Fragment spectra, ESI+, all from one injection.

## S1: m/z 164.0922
55.0537=267 "C4H7+"
65.0368=227
66.0220=352
67.0275=432 "C3H3N2+ (loss of C4H7N3)"
68.0355=469
70.0628=291
77.0366=473
91.0550=304
92.0534=263
93.0322=441
94.0413=206 "C4H4N3+ (loss of C3H6N2)"
96.0434=190
107.0331=189
108.0426=506
120.0414=999
120.0809=225
134.0634=207
162.0744=275
Call: [M+H]+ of C7H9N5; best candidate, uncertain: 6-dimethylaminopurine, CN(C)c1ncnc2nc[nH]c12. (p = 0.58). Retention time: 0.7 min.
Chance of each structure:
  6-dimethylaminopurine, CN(C)c1ncnc2nc[nH]c12 as [M+H]+: 0.58
  3,9-dimethyladenine, Cn1cnc2c(N)nc[n+](C)c21 as [M]+: 0.04
  other: 0.38

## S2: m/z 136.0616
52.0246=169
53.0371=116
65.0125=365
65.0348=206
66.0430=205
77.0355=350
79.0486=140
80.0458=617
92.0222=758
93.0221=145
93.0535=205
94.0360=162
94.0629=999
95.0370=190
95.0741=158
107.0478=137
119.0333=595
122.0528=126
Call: Composition C5H6N5+; not identified further. Much of the strong signal is not assigned to this ion. Retention time: 0.8 min.

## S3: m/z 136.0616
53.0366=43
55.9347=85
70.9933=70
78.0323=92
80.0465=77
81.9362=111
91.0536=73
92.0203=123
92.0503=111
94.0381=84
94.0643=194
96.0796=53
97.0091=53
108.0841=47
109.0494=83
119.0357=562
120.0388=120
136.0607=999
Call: Composition C5H6N5+; not identified further. Retention time: 0.7 min.

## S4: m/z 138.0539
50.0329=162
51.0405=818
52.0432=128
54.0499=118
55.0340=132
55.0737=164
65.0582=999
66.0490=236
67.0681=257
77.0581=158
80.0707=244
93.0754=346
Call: Tentative composition C7H8NO2+. A better scan would help confirm this. Much of the strong signal is not assigned to this ion. Retention time: 0.9 min.

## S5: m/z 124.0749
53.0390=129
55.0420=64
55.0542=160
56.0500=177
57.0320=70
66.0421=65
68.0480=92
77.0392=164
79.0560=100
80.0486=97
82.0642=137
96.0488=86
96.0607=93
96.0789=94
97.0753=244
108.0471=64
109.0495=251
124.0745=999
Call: C7H10NO+; most likely C7H9NO as [M+H]+. No structure assigned. Retention time: 0.7 min.

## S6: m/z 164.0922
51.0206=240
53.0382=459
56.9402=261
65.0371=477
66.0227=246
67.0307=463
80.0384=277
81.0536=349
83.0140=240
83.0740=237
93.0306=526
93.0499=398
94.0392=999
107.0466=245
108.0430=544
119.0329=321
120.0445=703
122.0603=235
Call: [M+H]+ of C7H9N5; best candidate, uncertain: 6-dimethylaminopurine, CN(C)c1ncnc2nc[nH]c12. Retention time: 0.6 min.

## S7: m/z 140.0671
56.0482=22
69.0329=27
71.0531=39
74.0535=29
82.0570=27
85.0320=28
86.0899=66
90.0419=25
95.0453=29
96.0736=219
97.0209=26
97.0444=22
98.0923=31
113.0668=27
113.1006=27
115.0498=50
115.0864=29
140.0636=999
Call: Neutral losses: CH3NO to 95.0453. Fragments with one fitting formula: 56.0482 C3H6N+. Retention time: 0.8 min.

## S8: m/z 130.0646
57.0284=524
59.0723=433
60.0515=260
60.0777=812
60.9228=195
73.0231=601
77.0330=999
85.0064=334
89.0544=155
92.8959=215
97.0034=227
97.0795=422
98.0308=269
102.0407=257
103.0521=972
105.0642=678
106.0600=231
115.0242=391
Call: Neutral losses: C2H7N to 85.0064. Retention time: 0.8 min.

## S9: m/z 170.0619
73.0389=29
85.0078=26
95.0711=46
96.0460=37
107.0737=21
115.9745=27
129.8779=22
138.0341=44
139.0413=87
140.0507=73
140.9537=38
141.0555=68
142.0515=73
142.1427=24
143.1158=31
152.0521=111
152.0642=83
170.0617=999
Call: Tentative composition C8H12NOS+. A better scan would help confirm this. Retention time: 0.7 min.

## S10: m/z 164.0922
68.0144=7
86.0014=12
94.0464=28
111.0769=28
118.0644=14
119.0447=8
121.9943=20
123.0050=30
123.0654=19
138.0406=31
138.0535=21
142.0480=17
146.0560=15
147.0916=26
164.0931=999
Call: Tentative composition C7H10N5+. A better scan would help confirm this. Retention time: 0.6 min.

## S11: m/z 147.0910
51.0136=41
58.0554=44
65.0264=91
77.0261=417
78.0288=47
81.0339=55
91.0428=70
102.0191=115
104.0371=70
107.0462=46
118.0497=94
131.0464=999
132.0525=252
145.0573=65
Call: Tentative composition C9H11N2+. Much of the strong signal is not assigned to this ion. Retention time: 1.0 min.

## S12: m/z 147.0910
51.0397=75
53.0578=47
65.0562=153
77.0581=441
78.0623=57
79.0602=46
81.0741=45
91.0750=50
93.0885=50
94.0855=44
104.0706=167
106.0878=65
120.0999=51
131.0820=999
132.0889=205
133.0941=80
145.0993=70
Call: Tentative composition C9H11N2+. A better scan would help confirm this. Much of the strong signal is not assigned to this ion. Retention time: 0.9 min.

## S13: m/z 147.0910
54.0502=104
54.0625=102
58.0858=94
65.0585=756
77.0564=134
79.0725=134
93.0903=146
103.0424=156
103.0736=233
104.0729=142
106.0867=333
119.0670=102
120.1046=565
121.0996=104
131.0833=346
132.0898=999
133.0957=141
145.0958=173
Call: Tentative composition C9H11N2+. A better scan would help confirm this. Retention time: 0.9 min.

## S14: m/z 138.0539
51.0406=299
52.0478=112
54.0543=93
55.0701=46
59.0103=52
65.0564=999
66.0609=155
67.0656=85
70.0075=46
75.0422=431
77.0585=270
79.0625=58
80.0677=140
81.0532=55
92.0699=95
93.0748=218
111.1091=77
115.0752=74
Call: Tentative composition C7H8NO2+. Much of the strong signal is not assigned to this ion. Retention time: 0.9 min.

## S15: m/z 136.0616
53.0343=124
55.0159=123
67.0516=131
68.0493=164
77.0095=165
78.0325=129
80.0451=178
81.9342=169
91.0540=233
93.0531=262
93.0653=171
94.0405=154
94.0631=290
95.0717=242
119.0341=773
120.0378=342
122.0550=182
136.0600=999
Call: Tentative composition C5H6N5+. Much of the strong signal is not assigned to this ion. Retention time: 0.8 min.

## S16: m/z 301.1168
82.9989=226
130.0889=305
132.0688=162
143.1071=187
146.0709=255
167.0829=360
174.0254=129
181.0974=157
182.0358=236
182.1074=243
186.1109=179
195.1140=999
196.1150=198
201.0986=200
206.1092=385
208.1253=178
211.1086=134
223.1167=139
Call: Tentative composition C16H17N2O4+. A better scan would help confirm this. Retention time: 0.9 min.

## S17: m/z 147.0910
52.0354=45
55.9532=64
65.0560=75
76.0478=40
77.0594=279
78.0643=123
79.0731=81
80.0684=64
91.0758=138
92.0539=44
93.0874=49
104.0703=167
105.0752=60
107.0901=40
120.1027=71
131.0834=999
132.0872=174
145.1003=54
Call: Tentative composition C9H11N2+. A better scan would help confirm this. Much of the strong signal is not assigned to this ion. Retention time: 0.9 min.

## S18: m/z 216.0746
55.9339=143
119.0489=197 "C8H7O+ (loss of C3H3N3O)"
120.0648=151
132.9464=82
144.1372=96
146.0585=82 "C9H8NO+ (loss of C2H2N2O)"
157.0589=84
158.0697=114 "C9H8N3+ (loss of C2H2O2)"
160.0737=213 "C10H10NO+ (loss of CN2O)"
170.0737=123
174.0521=100
174.0703=93
185.0835=179
198.0651=999 "C11H8N3O+ (loss of H2O)"
199.0644=400
199.0798=146
201.0966=84
216.0760=589 "precursor"
Call: [M+H]+ of C11H9N3O2; best candidate, uncertain: Pirquinozol, O=c1[nH]c2ccccc2c2cc(CO)nn12. A better scan would help confirm this. (p = 0.54). Retention time: 0.7 min.
Chance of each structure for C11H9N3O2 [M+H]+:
  Pirquinozol, O=c1[nH]c2ccccc2c2cc(CO)nn12: 0.54
  other: 0.46

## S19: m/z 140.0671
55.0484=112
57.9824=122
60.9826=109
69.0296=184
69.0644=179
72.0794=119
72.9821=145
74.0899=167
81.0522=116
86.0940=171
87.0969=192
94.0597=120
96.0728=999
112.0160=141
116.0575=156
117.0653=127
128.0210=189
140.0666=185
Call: Tentative composition C5H11NNaO2+. A better scan would help confirm this. Much of the strong signal is not assigned to this ion. Retention time: 0.8 min.

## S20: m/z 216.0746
78.0329=13 "C5H4N+"
118.0381=21 "C6H4N3+ (loss of C5H6O2)"
130.0634=9 "C9H8N+ (loss of C2H2N2O2)"
144.1412=24
158.0672=18
190.1178=10
198.0674=195 "C11H8N3O+ (loss of H2O)"
199.0688=11
200.0468=12 "C10H6N3O2+ (loss of CH4)"
216.0763=999 "precursor"
Call: [M+H]+ of C11H9N3O2; a weak lead is Pirquinozol, O=c1[nH]c2ccccc2c2cc(CO)nn12 or something close to it. (p = 0.60). Retention time: 0.6 min.
Chance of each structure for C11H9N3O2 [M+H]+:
  Pirquinozol, O=c1[nH]c2ccccc2c2cc(CO)nn12: 0.39
  caerulomycin H, ON=Cc1cc(O)cc(-c2ccccn2)n1: 0.03
  other: 0.58

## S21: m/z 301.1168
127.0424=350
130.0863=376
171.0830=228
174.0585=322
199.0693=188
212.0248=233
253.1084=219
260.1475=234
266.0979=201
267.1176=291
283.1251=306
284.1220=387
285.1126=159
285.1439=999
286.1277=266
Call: Tentative composition C16H17N2O4+. A better scan would help confirm this. Retention time: 0.9 min.

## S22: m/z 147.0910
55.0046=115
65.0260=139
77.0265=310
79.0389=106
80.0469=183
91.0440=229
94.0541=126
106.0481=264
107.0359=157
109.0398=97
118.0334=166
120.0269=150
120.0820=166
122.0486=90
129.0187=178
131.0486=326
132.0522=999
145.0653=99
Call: Tentative composition C9H11N2+. A better scan would help confirm this. Retention time: 1.0 min.

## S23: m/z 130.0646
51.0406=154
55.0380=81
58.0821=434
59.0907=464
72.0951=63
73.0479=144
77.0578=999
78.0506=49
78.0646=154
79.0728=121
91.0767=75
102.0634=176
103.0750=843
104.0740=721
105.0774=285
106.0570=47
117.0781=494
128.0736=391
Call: Composition C9H8N+; not identified further. A better scan would help confirm this. Much of the strong signal is not assigned to this ion. Retention time: 0.9 min.

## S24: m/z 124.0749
51.0239=135 "C4H3+ (loss of C3H7NO)"
51.9383=87
53.0388=191 "C4H5+ (loss of C3H5NO)"
55.0535=258 "C4H7+ (loss of C3H3NO)"
55.9324=109
57.9888=125
67.0518=80
68.0136=95 "C3H2NO+ (loss of C4H8)"
77.0374=126 "C6H5+ (loss of CH5NO)"
78.0480=124
80.0489=999 "C5H6N+ (loss of C2H4O)"
81.0466=73
81.0551=89
82.0440=135
82.0579=112
92.0468=75
94.0639=282 "C6H8N+ (loss of CH2O)"
108.0489=115
Call: C7H10NO+; most likely C7H9NO as [M+H]+. No structure assigned. (p = 0.82). Retention time: 0.6 min.

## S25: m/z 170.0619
51.0072=327
55.0527=261 "C4H7+"
58.9946=326 "C2H3S+"
65.0388=370 "C5H5+"
66.0439=220
70.9934=999 "C3H3S+ (loss of C5H9NO)"
72.9340=362
72.9925=237
77.0384=470 "C6H5+ (loss of C2H7NOS)"
89.0394=254 "C7H5+ (loss of CH7NOS)"
90.0301=300
94.0269=279 "C5H4NO+ (loss of C3H8S)"
97.0115=249 "C5H5S+ (loss of C3H7NO)"
106.0659=614 "C7H8N+ (loss of CH4OS)"
130.0639=200
135.0509=251
138.0359=681 "C7H8NS+ (loss of CH4O)"
144.0531=238
Call: C8H12NOS+; most likely C8H11NOS as [M+H]+. No structure assigned. A better scan would help confirm this. (p = 0.77). Retention time: 0.7 min.

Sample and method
Sample origin: Antarctic bacteria
MS platform: Agilent QTOF
Data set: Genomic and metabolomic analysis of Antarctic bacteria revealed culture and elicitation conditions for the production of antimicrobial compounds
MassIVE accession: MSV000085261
